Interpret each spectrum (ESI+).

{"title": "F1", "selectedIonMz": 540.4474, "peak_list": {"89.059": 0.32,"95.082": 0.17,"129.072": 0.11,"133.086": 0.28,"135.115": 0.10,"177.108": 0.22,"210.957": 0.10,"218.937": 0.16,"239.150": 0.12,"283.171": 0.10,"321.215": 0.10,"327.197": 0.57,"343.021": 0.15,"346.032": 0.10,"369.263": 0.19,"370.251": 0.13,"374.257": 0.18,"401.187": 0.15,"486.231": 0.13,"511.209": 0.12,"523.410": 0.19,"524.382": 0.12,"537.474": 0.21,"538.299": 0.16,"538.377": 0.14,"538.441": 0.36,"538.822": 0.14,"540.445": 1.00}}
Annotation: Fragment formulas: 327.197 C14H31O8+, 283.171 C12H27O7+, 135.115 C10H15+. Ion formula probably C28H62NO8+. Some main peaks are unassigned, so the spectrum may be mixed. RT 10.3 min.

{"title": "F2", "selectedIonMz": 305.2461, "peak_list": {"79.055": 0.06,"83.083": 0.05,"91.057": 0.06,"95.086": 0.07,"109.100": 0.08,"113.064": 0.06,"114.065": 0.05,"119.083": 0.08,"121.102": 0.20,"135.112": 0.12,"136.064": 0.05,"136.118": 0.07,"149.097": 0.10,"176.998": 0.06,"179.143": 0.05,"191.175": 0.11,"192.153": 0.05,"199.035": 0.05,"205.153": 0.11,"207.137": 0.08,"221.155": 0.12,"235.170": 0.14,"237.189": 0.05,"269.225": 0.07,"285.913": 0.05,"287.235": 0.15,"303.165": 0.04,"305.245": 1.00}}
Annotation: Mass differences fit H2O to 287.235, 2 H2O to 269.225. Assigned ions: 287.235 C20H31O+, 207.137 C13H19O2+, 121.102 C9H13+, 109.100 C8H13+. Composition C20H33O2+; not identified further. RT 10.4 min.

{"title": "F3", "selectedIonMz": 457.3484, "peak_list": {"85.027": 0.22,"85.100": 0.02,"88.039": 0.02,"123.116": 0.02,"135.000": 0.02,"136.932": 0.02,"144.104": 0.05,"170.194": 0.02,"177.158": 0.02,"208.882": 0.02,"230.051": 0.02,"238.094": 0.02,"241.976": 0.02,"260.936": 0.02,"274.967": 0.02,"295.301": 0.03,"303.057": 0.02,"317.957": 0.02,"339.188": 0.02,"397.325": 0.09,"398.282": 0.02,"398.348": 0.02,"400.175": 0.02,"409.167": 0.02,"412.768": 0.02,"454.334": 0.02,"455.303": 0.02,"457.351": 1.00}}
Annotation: Mass differences fit C2H4O2 to 397.325. By mass alone: 88.039 C3H6NO2+, 85.100 C6H13+. Formula: undetermined. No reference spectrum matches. RT 10.4 min.

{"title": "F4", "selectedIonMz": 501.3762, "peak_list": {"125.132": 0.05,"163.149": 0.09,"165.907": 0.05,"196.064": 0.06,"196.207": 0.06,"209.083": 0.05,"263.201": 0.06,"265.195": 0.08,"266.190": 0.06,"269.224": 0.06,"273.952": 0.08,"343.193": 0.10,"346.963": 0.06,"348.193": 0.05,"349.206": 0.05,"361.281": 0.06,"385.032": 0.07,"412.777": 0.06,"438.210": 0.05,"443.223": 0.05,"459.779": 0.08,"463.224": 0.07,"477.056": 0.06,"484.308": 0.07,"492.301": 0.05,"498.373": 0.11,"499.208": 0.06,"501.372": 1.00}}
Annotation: Ion formula probably C26H54NaO7+. Another ion of the same compound would help confirm this. RT 10.4 min.

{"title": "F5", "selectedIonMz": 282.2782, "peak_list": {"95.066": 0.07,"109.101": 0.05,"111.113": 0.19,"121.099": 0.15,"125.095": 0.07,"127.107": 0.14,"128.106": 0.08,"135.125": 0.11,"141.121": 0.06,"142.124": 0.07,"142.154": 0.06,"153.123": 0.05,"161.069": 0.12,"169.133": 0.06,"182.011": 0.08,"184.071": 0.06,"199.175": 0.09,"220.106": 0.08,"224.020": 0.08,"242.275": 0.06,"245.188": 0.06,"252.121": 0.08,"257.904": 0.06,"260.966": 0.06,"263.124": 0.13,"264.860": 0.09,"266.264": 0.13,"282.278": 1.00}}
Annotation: By mass alone: 109.101 C8H13+. Formula: undetermined. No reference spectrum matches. RT 10.4 min.

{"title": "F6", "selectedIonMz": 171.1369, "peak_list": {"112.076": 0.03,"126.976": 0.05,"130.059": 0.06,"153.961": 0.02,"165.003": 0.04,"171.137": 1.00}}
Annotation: Ion formula probably C10H19O2+. RT 10.6 min.

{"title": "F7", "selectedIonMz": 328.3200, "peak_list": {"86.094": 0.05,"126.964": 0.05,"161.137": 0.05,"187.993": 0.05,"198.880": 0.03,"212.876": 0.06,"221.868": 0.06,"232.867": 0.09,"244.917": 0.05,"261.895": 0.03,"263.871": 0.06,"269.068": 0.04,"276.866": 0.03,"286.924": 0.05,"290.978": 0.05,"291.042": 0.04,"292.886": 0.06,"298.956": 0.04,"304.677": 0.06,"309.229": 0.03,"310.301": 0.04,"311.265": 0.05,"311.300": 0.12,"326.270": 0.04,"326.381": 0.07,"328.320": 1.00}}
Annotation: Ion formula probably C20H42NO2+. RT 10.6 min.

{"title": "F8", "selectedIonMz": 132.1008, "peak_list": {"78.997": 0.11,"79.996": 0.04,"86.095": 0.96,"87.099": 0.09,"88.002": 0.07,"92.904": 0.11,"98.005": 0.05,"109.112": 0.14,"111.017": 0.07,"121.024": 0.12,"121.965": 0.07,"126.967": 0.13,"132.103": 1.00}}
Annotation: Mass differences fit CH2O2 to 86.095. By mass alone: 86.095 C5H12N+. Tentative formulas, best first: C6H14NO2+ 0.10. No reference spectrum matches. RT 10.7 min.

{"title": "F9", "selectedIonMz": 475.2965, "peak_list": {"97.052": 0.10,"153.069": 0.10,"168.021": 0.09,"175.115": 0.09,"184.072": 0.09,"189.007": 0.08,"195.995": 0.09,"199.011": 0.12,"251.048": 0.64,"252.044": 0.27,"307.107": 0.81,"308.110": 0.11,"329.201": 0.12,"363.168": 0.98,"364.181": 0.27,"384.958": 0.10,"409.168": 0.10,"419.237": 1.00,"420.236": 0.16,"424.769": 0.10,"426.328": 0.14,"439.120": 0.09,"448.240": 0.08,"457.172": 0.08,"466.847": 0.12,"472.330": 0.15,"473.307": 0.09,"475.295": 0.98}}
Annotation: Ion formula probably C28H44O4P+. A better scan would help confirm this. RT 10.8 min.

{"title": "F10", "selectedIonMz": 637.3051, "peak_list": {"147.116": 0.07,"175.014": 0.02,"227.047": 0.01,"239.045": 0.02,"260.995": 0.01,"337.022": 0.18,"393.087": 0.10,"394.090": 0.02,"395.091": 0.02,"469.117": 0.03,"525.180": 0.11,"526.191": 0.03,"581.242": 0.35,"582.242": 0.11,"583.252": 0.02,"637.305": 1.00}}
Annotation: Mass differences fit C4H8 to 581.242. By mass alone: 147.116 C11H15+. Formula: undetermined. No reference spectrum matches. RT 10.8 min.

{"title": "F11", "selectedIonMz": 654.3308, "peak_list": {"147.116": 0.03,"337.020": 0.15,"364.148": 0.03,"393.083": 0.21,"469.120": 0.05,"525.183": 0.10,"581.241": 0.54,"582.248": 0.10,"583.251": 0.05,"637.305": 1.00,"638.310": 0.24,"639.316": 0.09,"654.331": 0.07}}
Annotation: Mass differences fit NH3 to 637.305. Ion formula probably C33H54NO8P2+. This spectrum alone may not be enough to confirm it. (p = 0.60). RT 10.8 min.
Structure candidates for C33H50O8P2 [M+NH4]+, most likely first: CC(C)(C)c1ccc(OP2(=O)OCC3(CO2)COP(=O)(Oc2ccc(C(C)(C)C)cc2C(C)(C)C)OC3)c(C(C)(C)C)c1, p=30% | none of these, p=70%

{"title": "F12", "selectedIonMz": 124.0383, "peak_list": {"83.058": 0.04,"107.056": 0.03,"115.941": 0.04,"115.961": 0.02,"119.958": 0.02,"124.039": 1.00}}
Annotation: Ion formula probably C6H6NO2+. A better scan would help confirm this. RT 10.8 min.

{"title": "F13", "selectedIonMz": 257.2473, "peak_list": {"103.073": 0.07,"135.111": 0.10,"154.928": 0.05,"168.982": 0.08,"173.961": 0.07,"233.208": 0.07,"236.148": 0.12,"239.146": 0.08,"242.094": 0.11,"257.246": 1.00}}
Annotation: Ion formula probably C16H33O2+. RT 10.8 min.

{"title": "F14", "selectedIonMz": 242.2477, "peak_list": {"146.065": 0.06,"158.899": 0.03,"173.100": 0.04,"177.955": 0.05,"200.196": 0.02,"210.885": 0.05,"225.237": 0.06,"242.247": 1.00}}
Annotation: Ion formula probably C15H32NO+. A better scan would help confirm this. RT 10.8 min.

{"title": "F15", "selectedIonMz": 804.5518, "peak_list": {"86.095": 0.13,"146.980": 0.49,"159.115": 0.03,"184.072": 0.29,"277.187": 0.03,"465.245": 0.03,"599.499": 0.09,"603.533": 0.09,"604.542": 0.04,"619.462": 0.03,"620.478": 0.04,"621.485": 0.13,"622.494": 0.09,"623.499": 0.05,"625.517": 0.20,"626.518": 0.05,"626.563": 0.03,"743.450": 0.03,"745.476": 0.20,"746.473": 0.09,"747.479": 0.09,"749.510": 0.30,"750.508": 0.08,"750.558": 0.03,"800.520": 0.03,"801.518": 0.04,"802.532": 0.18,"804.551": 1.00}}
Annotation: Mass differences fit C3H9N to 745.476. Ion formula probably C46H79NO8P+. A better scan would help confirm this. (p = 0.83). RT 10.9 min.

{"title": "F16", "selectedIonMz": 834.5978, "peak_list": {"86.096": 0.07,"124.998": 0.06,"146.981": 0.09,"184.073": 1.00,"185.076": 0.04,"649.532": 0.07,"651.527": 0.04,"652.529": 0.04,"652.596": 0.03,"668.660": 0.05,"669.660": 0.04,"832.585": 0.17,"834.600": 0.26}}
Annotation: Peaks explained: 184.073 C5H15NO4P+, 124.998 C2H6O4P+, 86.096 C5H12N+. C48H85NO8P+; most likely C48H84NO8P as [M+H]+. No structure assigned. (p = 0.93). RT 10.9 min.

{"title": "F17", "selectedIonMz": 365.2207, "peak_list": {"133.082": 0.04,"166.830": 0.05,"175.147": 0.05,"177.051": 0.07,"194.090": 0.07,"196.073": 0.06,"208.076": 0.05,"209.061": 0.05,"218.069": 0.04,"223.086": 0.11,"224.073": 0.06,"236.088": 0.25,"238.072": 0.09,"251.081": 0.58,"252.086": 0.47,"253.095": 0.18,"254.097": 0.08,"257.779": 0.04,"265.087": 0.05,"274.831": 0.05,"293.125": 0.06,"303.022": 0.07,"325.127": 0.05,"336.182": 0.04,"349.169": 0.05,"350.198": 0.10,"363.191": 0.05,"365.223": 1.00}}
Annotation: Fragment formulas: 253.095 C15H13N2O2+, 251.081 C15H11N2O2+, 223.086 C14H11N2O+. Ion formula probably C23H29N2O2+. (p = 0.58). RT 11.1 min.
Structure candidates for C23H28N2O2 [M+H]+, most likely first: 1-(methylamino)-4-(octylamino)anthracene-9,10-dione, CCCCCCCCNc1ccc(NC)c2c1C(=O)c1ccccc1C2=O, p=9% | 1-(butylamino)-4-(3-methylbutylamino)anthracene-9,10-dione, CCCCNc1ccc(NCCC(C)C)c2c1C(=O)c1ccccc1C2=O, p=9% | CCCCCNc1ccc(NCCCC)c2c1C(=O)c1ccccc1C2=O (in silico), p=3% | none of these, p=79%

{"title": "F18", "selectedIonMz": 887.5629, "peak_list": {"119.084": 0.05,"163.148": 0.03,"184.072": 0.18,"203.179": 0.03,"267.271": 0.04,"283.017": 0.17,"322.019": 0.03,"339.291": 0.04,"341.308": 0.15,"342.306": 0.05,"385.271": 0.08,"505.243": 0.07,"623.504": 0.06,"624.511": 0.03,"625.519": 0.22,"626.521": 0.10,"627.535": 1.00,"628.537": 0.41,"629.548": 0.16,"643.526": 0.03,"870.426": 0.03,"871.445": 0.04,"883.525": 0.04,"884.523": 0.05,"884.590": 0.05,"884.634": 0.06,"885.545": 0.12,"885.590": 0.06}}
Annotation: Main product ions: 629.548 C41H73O4+, 627.535 C41H71O4+, 625.519 C41H69O4+, 283.017 C8H12O9P+. C47H84O13P+; most likely C47H83O13P as [M+H]+. No structure assigned. (p = 0.72). RT 11.1 min.

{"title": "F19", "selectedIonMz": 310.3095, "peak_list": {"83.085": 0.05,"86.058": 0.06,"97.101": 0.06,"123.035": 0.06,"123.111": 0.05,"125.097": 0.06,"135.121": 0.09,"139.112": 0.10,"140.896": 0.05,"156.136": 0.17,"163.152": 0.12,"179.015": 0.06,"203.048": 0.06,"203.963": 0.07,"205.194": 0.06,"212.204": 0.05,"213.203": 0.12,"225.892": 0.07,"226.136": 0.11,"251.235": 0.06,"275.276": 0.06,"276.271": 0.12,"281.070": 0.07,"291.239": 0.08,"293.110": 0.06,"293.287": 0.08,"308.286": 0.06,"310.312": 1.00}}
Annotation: Mass differences fit C3H9N to 251.235. By mass alone: 97.101 C7H13+, 83.085 C6H11+. Formula: undetermined. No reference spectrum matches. RT 11.1 min.

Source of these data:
Source: Mus musculus
Mass spectrometer: Bruker impact HD (Q-TOF)
Study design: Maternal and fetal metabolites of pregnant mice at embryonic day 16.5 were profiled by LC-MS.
Time: embryonic day 16.5
Project: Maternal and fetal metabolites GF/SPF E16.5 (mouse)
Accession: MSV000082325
